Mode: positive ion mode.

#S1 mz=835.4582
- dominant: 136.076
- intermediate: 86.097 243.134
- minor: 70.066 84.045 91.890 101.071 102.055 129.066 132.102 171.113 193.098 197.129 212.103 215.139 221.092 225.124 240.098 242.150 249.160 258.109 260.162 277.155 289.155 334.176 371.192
Best ion formula, uncertain: C39H63N8O12+. Retention time: 6.4 min.
Peak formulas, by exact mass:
- m/z 334.176 C17H24N3O4+
- m/z 249.160 C14H21N2O2+
- m/z 243.134 C11H19N2O4+
- m/z 242.150 C11H20N3O3+
- m/z 221.092 C11H13N2O3+
- m/z 215.139 C10H19N2O3+
- m/z 197.129 C10H17N2O2+
- m/z 193.098 C10H13N2O2+
- m/z 136.076 C8H10NO+
- m/z 132.102 C6H14NO2+
- m/z 129.066 C5H9N2O2+
- m/z 102.055 C4H8NO2+
- m/z 101.071 C4H9N2O+
- m/z 86.097 C5H12N+
- m/z 84.045 C4H6NO+
- m/z 70.066 C4H8N+

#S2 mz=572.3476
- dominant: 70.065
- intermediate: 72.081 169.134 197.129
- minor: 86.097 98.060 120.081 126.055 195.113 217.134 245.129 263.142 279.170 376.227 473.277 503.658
[M+H]+ of C30H45N5O6; a weak lead is CC(C)CC(NC(=O)C(Cc1ccccc1)NC(=O)C1CCCN1C(=O)C1CCCN1C(=O)C(N)C(C)C)C(=O)O or something close to it. Likely class: Polypeptides. Retention time: 6.5 min.
Peak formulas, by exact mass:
- m/z 473.277 C25H37N4O5+ loss of C5H9NO
- m/z 376.227 C25H30NO2+
- m/z 279.170 C15H23N2O3+
- m/z 245.129 C14H17N2O2+
- m/z 217.134 C13H17N2O+
- m/z 197.129 C10H17N2O2+
- m/z 169.134 C9H17N2O+
- m/z 126.055 C6H8NO2+
- m/z 120.081 C8H10N+
- m/z 98.060 C5H8NO+
- m/z 86.097 C5H12N+
- m/z 72.081 C4H10N+
- m/z 70.065 C4H8N+
Possible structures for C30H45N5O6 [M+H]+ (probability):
- CC(C)CC(NC(=O)C(Cc1ccccc1)NC(=O)C1CCCN1C(=O)C1CCCN1C(=O)C(N)C(C)C)C(=O)O (60%)
- not listed (40%)

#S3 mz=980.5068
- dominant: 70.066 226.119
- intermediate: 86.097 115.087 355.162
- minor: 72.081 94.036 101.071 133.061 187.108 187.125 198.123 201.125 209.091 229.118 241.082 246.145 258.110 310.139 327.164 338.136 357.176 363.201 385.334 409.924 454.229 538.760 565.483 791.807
Low-mass fragments fit 115.087 C5H11N2O+, 86.097 C5H12N+, 70.066 C4H8N+. Possible markers: 86.097 (leucine or isoleucine immonium), 70.066 (proline immonium). Retention time: 6.5 min.

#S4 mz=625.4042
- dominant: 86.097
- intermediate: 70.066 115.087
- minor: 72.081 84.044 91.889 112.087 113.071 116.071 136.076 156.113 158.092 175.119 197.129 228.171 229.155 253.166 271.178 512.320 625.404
C29H53N8O7+; most likely C29H52N8O7 as [M+H]+. No structure assigned. Retention time: 6.7 min.
Peak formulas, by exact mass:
- m/z 625.404 C29H53N8O7+ (precursor)
- m/z 512.320 C23H42N7O6+
- m/z 253.166 C12H21N4O2+
- m/z 197.129 C10H17N2O2+
- m/z 175.119 C6H15N4O2+
- m/z 158.092 C6H12N3O2+
- m/z 116.071 C5H10NO2+
- m/z 115.087 C5H11N2O+
- m/z 112.087 C5H10N3+
- m/z 86.097 C5H12N+
- m/z 70.066 C4H8N+

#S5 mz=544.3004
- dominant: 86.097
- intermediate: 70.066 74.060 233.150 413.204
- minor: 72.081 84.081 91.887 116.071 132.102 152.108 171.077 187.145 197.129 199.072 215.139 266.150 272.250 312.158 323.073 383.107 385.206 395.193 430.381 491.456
Low-mass fragments fit 132.102 C6H14NO2+, 86.097 C5H12N+, 74.060 C3H8NO+, 72.081 C4H10N+, 70.066 C4H8N+. Possible markers: 86.097 (leucine or isoleucine immonium), 70.066 (proline immonium). Retention time: 6.7 min.

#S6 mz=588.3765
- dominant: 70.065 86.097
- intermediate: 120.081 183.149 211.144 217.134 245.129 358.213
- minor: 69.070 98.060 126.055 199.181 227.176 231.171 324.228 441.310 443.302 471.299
[M+H]+ of C31H49N5O6; a weak lead is CCC(C)C(NC(=O)C1CCCN1C(=O)C(N)Cc1ccccc1)C(=O)NC(CC(C)C)C(=O)NC(C(=O)O)C(C)C or something close to it. Likely class: Polypeptides. Retention time: 6.8 min.
Peak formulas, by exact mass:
- m/z 358.213 C20H28N3O3+
- m/z 324.228 C17H30N3O3+
- m/z 245.129 C14H17N2O2+
- m/z 231.171 C11H23N2O3+
- m/z 227.176 C12H23N2O2+
- m/z 217.134 C13H17N2O+
- m/z 211.144 C11H19N2O2+
- m/z 199.181 C11H23N2O+
- m/z 183.149 C10H19N2O+
- m/z 120.081 C8H10N+
- m/z 86.097 C5H12N+
- m/z 70.065 C4H8N+
Possible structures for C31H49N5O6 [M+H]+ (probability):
- CCC(C)C(NC(=O)C(NC(=O)C1CCCN1C(=O)C(N)Cc1ccccc1)C(C)CC)C(=O)NC(C(=O)O)C(C)C (30%)
- CCC(C)C(NC(=O)C1CCCN1C(=O)C(N)Cc1ccccc1)C(=O)NC(CC(C)C)C(=O)NC(C(=O)O)C(C)C (8%)
- not listed (62%)

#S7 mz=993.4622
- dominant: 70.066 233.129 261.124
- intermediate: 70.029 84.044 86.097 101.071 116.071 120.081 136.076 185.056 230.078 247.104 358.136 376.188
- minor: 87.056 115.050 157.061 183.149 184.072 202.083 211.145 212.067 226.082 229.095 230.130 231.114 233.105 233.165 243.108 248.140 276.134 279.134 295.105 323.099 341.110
Low-mass fragments fit 157.061 C6H9N2O3+, 136.076 C8H10NO+, 120.081 C8H10N+, 116.071 C5H10NO2+, 115.050 C4H7N2O2+, 101.071 C4H9N2O+, 87.056 C3H7N2O+, 86.097 C5H12N+, 84.044 C4H6NO+, 70.066 C4H8N+, 70.029 C3H4NO+. Possible markers: 136.076 (tyrosine immonium), 120.081 (phenylalanine immonium), 84.044 (glutamate or glutamine fragment). Retention time: 6.9 min.

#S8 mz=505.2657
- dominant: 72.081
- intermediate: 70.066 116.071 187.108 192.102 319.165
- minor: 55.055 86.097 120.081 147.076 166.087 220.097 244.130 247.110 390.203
Low-mass fragments fit 120.081 C8H10N+, 116.071 C5H10NO2+, 86.097 C5H12N+, 72.081 C4H10N+, 70.066 C4H8N+. Possible markers: 70.066 (proline immonium). Tentative formulas, best first: C25H37N4O7+ (score 0.14, explains 90%). Retention time: 7.2 min.

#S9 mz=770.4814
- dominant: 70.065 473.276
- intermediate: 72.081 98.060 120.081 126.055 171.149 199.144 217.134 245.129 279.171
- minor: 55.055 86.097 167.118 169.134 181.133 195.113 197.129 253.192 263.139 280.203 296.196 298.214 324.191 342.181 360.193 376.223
C40H64N7O8+; most likely C40H63N7O8 as [M+H]+. No structure assigned. Likely class: Polypeptides. Retention time: 7.2 min.
Peak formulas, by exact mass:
- m/z 473.276 C25H37N4O5+
- m/z 376.223 C20H30N3O4+
- m/z 296.196 C15H26N3O3+
- m/z 279.171 C15H23N2O3+
- m/z 263.139 C14H19N2O3+
- m/z 245.129 C14H17N2O2+
- m/z 217.134 C13H17N2O+
- m/z 199.144 C10H19N2O2+
- m/z 197.129 C10H17N2O2+
- m/z 195.113 C10H15N2O2+
- m/z 171.149 C9H19N2O+
- m/z 169.134 C9H17N2O+
- m/z 167.118 C9H15N2O+
- m/z 126.055 C6H8NO2+
- m/z 120.081 C8H10N+
- m/z 98.060 C5H8NO+
- m/z 72.081 C4H10N+
- m/z 70.065 C4H8N+
Possible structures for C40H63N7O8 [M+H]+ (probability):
- CC(C)CC(NC(=O)C(Cc1ccccc1)NC(=O)C1CCCN1C(=O)C1CCCN1C(=O)C(NC(=O)C(NC(=O)C(N)C(C)C)C(C)C)C(C)C)C(=O)O (in silico) (13%)
- CCC(C)C(NC(=O)C(Cc1ccccc1)NC(=O)C1CCCN1C(=O)C1CCCN1C(=O)C(NC(=O)C(NC(=O)C(N)C(C)C)C(C)C)C(C)C)C(=O)O (in silico) (3%)
- not listed (84%)

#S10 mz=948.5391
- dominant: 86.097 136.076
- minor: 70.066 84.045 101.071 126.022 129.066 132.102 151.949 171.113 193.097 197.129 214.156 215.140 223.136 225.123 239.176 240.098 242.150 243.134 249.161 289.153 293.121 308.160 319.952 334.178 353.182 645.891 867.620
Low-mass fragments fit 136.076 C8H10NO+, 132.102 C6H14NO2+, 129.066 C5H9N2O2+, 101.071 C4H9N2O+, 86.097 C5H12N+, 84.045 C4H6NO+, 70.066 C4H8N+. Possible markers: 136.076 (tyrosine immonium), 86.097 (leucine or isoleucine immonium). Retention time: 7.3 min.

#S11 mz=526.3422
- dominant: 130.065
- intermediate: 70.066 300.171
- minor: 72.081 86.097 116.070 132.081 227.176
Low-mass fragments fit 130.065 C9H8N+, 70.066 C4H8N+. Possible markers: 130.065 (indole methylene), 70.066 (proline immonium). Retention time: 7.3 min.

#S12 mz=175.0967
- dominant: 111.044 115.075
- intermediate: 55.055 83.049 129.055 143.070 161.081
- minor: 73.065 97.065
[M+H]+ of C8H14O4, probably Dimethyl adipate, COC(=O)CCCCC(=O)OC. Likely class: Fatty Acyls. Retention time: 7.5 min.
Peak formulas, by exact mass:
- m/z 161.081 C7H13O4+ loss of CH2
- m/z 143.070 C7H11O3+ loss of CH4O
- m/z 129.055 C6H9O3+ loss of C2H6O
- m/z 115.075 C6H11O2+ (*CCCCC(=O)OC)
- m/z 111.044 C6H7O2+ loss of C2H8O2
- m/z 97.065 C6H9O+ loss of C2H6O3
- m/z 83.049 C5H7O+ loss of C3H8O3
- m/z 73.065 C4H9O+
- m/z 55.055 C4H7+
Possible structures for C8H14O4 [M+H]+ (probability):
- Dimethyl adipate, COC(=O)CCCCC(=O)OC (76%)
- not listed (24%)

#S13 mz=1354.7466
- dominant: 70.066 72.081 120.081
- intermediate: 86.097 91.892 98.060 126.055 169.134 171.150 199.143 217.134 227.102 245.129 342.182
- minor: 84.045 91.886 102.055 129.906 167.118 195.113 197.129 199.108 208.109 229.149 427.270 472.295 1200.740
Low-mass fragments fit 171.150 C9H19N2O+, 169.134 C9H17N2O+, 167.118 C9H15N2O+, 126.055 C6H8NO2+, 120.081 C8H10N+, 102.055 C4H8NO2+, 98.060 C5H8NO+, 86.097 C5H12N+, 84.045 C4H6NO+, 72.081 C4H10N+, 70.066 C4H8N+. Possible markers: 120.081 (phenylalanine immonium), 86.097 (leucine or isoleucine immonium), 70.066 (proline immonium). Retention time: 7.5 min.

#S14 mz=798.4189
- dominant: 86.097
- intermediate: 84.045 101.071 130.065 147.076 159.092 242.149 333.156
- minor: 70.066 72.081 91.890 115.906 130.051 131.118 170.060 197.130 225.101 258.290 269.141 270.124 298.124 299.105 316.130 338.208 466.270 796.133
Best ion formula, uncertain: C43H56N7O8+. Retention time: 7.5 min.
Peak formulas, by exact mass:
- m/z 466.270 C27H36N3O4+
- m/z 333.156 C16H21N4O4+
- m/z 299.105 C17H11N6+
- m/z 270.124 C15H16N3O2+
- m/z 242.149 C11H20N3O3+
- m/z 170.060 C11H8NO+
- m/z 159.092 C10H11N2+
- m/z 147.076 C5H11N2O3+
- m/z 131.118 C6H15N2O+
- m/z 130.065 C9H8N+
- m/z 130.051 C5H8NO3+
- m/z 101.071 C4H9N2O+
- m/z 86.097 C5H12N+
- m/z 84.045 C4H6NO+
- m/z 70.066 C4H8N+

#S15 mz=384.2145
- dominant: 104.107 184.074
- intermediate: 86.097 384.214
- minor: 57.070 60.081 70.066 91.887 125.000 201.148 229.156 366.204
A weak lead: LPC 8:0, C16H34NO7P, [M+H]+. Retention time: 7.6 min.
Peak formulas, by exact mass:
- m/z 384.214 C16H35NO7P+ (precursor)
- m/z 366.204 C16H33NO6P+ loss of H2O
- m/z 201.148 C11H21O3+
- m/z 184.074 C5H15NO4P+
- m/z 104.107 C5H14NO+
- m/z 86.097 C5H12N+
- m/z 70.066 C4H8N+
- m/z 60.081 C3H10N+

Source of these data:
Organism: Bacteroides thetaiotaomicron
Mass spectrometer: Q Exactive
Preparation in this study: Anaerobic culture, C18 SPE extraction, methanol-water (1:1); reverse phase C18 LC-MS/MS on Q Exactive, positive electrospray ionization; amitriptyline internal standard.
Sample: time: 72 h; method: C18 reverse phase, positive mode, Q Exactive; strain: VPI-5482; medium: PSB; extract: C18 SPE, methanol-water (1:1); treatment: Cheese extract
Title: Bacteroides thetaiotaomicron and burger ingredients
